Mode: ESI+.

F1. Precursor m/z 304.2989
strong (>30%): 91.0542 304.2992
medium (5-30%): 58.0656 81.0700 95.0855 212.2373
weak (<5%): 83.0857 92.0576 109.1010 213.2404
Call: Likely Benzododecinium, CCCCCCCCCCCC[N+](C)(C)Cc1ccccc1 or a close isomer (C21H38N, [M]+). This scan alone may not settle the call. Retention time: 246 s.
Ranked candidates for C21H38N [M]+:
- Benzododecinium, CCCCCCCCCCCC[N+](C)(C)Cc1ccccc1, p=0.73
- something else, p=0.27
Peak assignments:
- m/z 58.0656 C3H8N+
- m/z 81.0700 C6H9+
- m/z 83.0857 C6H11+
- m/z 91.0542 C7H7+
- m/z 95.0855 C7H11+
- m/z 109.1010 C8H13+
- m/z 212.2373 C14H30N+ (C7H8 lost)
- m/z 304.2992 C21H38N+ (precursor)

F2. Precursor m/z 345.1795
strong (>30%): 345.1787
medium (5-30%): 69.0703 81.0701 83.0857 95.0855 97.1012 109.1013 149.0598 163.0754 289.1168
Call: [M+Na]+ of C15H31O5P; best candidate, uncertain: butyl 3-dibutoxyphosphorylpropanoate, CCCCOC(=O)CCP(=O)(OCCCC)OCCCC. Class: Organic phosphonic acids and derivatives. Another ion of the same compound would help confirm this. Retention time: 247 s.
Peak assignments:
- m/z 69.0703 C5H9+
- m/z 81.0701 C6H9+
- m/z 83.0857 C6H11+
- m/z 95.0855 C7H11+
- m/z 97.1012 C7H13+
- m/z 109.1013 C8H13+
- m/z 149.0598 C9H9O2+
- m/z 163.0754 C10H11O2+
- m/z 289.1168 C11H23NaO5P+ (C4H8 lost)
- m/z 345.1787 C15H31NaO5P+ (precursor)

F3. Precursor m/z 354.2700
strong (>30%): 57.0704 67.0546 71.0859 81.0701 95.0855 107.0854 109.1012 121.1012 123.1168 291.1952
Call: Best ion formula, uncertain: C21H37O4+. The selected precursor is its M+1 isotope peak. Retention time: 247 s.

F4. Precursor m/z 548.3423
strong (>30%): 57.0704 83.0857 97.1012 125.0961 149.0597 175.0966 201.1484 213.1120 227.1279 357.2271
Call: [M+NH4]+ of C27H46O10; a weak lead is CCCCCCCC(=O)OCC(COC(=O)CCC(=O)OC(C)CC(=O)O)OC(=O)CCCCCCC or something close to it. Retention time: 247 s.
Peak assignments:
- m/z 57.0704 C4H9+
- m/z 83.0857 C6H11+
- m/z 97.1012 C7H13+
- m/z 149.0597 C9H9O2+
- m/z 175.0966 C8H15O4+
- m/z 201.1484 C11H21O3+
- m/z 213.1120 C11H17O4+
- m/z 227.1279 C12H19O4+
- m/z 357.2271 C19H33O6+

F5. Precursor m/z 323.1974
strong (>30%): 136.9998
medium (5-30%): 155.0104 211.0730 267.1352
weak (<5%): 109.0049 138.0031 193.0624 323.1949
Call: Likely butyl 3-dibutoxyphosphorylpropanoate, CCCCOC(=O)CCP(=O)(OCCCC)OCCCC (C15H31O5P, [M+H]+). Retention time: 247 s.
Ranked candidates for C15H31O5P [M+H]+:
- butyl 3-dibutoxyphosphorylpropanoate, CCCCOC(=O)CCP(=O)(OCCCC)OCCCC, p=0.73
- something else, p=0.27
Peak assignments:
- m/z 136.9998 C3H6O4P+
- m/z 155.0104 C3H8O5P+
- m/z 193.0624 C7H14O4P+
- m/z 211.0730 C7H16O5P+
- m/z 267.1352 C11H24O5P+ (C4H8 lost)
- m/z 323.1949 C15H32O5P+ (precursor)

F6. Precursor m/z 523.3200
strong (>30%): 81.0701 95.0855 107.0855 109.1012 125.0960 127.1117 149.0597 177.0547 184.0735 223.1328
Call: Candidate ion formulas, none certain: C28H47N2O5S+ (100% of fragment height); C29H48O6P+ (100% of fragment height). Small ions: 109.1012 C8H13+, 107.0855 C8H11+, 95.0855 C7H11+, 81.0701 C6H9+. Retention time: 247 s.

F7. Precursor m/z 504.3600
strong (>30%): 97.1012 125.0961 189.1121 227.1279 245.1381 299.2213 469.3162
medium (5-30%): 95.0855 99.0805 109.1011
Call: Small ions: 109.1011 C8H13+, 97.1012 C7H13+, 95.0855 C7H11+. Retention time: 248 s.

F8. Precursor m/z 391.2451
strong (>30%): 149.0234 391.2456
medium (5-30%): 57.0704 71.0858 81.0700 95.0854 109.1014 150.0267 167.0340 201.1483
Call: C21H36NaO5+; most likely C21H36O5 as [M+Na]+. No structure assigned. Retention time: 248 s.
Peak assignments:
- m/z 57.0704 C4H9+
- m/z 71.0858 C5H11+
- m/z 81.0700 C6H9+
- m/z 95.0854 C7H11+
- m/z 109.1014 C8H13+
- m/z 149.0234 C8H5O3+
- m/z 167.0340 C8H7O4+
- m/z 201.1483 C11H21O3+
- m/z 391.2456 C21H36NaO5+ (precursor)

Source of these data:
Species: Homo sapiens
MS platform: Q Exactive
Study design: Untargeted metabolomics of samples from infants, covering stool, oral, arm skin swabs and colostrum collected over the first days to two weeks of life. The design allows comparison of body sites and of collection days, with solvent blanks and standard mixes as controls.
Extract: ethanol-water (9:1)
Material: arm skin swab
Method: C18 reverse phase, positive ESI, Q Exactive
Time: day 3
Accession: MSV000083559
